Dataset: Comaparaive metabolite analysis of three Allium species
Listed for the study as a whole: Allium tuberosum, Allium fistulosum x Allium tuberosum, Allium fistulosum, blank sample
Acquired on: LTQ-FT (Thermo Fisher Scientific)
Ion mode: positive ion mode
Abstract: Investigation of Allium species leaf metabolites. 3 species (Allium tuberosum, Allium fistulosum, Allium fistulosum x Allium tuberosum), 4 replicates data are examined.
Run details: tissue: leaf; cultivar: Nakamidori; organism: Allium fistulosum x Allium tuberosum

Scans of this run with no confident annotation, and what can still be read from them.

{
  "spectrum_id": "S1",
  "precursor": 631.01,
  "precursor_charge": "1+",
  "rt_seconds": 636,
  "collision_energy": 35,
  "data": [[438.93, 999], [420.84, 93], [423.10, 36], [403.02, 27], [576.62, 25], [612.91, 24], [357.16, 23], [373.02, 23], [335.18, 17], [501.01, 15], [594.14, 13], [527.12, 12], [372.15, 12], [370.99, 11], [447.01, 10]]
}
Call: Reads as inorganic or metal-containing ion. A better scan would help confirm this. (p = 0.78)

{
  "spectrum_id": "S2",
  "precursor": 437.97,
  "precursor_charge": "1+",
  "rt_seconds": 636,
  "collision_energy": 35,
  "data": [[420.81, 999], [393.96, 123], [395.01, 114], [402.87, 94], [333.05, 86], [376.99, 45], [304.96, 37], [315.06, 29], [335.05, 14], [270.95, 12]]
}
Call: Reads as inorganic or metal-containing ion. A better scan would help confirm this. (p = 0.78)

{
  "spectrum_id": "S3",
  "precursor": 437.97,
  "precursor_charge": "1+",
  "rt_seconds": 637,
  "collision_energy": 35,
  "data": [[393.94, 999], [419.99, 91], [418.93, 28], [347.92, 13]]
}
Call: Reads as inorganic or metal-containing ion. (p = 0.65)

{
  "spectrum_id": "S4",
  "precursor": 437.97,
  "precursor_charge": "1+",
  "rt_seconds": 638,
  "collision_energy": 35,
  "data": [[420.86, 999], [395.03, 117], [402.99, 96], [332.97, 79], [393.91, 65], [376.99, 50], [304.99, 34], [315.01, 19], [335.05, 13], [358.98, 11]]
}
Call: Reads as inorganic or metal-containing ion. A better scan would help confirm this. (p = 0.78)

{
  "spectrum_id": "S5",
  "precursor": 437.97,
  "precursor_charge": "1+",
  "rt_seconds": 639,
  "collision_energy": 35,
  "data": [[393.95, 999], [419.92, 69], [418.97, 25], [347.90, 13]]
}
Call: Reads as inorganic or metal-containing ion. A better scan would help confirm this. (p = 0.78)

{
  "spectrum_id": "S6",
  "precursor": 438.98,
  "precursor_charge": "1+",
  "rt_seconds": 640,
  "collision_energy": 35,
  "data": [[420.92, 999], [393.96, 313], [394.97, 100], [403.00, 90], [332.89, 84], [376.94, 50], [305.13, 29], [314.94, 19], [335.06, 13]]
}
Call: Reads as inorganic or metal-containing ion. (p = 0.65)

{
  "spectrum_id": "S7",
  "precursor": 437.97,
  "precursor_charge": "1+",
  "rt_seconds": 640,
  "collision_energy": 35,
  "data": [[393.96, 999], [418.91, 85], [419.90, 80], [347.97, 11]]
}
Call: Reads as inorganic or metal-containing ion. A better scan would help confirm this. (p = 0.78)

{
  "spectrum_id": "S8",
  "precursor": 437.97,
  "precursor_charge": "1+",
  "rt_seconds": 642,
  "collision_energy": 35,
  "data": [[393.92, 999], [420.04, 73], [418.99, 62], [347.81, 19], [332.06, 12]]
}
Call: Reads as inorganic or metal-containing ion. (p = 0.65)
